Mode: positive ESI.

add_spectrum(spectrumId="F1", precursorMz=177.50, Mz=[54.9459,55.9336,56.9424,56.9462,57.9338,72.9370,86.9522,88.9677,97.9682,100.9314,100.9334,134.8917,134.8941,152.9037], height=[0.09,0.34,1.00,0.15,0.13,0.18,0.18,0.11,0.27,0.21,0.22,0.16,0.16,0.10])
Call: Reads as inorganic or metal-containing ion. It comes off at 1401 s.

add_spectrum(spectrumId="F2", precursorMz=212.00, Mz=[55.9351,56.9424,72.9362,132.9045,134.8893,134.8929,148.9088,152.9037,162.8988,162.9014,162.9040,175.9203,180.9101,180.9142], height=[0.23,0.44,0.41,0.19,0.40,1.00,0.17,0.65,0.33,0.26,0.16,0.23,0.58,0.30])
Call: Reads as inorganic or metal-containing ion. It comes off at 1401 s.

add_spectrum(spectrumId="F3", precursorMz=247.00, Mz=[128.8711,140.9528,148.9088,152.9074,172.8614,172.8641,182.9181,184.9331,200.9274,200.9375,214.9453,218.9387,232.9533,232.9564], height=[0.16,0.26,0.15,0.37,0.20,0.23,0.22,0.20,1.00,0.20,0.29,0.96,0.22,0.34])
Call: Reads as inorganic or metal-containing ion. It comes off at 1401 s.

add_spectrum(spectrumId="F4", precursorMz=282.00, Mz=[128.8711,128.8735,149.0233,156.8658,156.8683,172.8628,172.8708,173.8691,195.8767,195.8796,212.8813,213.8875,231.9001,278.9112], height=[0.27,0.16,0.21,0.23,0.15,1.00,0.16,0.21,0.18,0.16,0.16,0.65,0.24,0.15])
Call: Reads as inorganic or metal-containing ion. It comes off at 1401 s.

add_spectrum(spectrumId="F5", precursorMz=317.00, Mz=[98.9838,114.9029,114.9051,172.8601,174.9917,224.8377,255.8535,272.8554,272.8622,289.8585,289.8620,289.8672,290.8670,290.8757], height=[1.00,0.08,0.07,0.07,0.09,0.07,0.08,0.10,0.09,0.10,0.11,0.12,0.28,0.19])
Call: Reads as inorganic or metal-containing ion. It comes off at 1401 s.

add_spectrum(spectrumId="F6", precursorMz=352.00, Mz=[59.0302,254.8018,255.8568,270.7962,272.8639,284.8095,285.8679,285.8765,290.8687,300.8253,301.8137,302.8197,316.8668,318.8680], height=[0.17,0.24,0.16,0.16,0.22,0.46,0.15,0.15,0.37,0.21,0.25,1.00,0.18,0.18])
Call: Reads as inorganic or metal-containing ion. It comes off at 1401 s.

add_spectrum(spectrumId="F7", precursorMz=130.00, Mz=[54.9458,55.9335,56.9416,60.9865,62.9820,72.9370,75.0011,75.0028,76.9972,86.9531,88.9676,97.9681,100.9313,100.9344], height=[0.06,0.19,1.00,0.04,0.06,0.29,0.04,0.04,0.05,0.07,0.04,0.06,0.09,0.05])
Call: Reads as inorganic or metal-containing ion. It comes off at 1401 s.

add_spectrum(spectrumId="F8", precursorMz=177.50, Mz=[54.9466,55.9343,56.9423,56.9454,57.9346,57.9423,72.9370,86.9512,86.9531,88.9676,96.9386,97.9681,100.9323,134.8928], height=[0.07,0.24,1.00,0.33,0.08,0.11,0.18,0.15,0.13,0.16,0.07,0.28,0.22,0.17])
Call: Reads as inorganic or metal-containing ion. It comes off at 1401 s.

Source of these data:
Run type: blank
Method: in-house method, reversed-phase LC-HRMS
Tags: Network
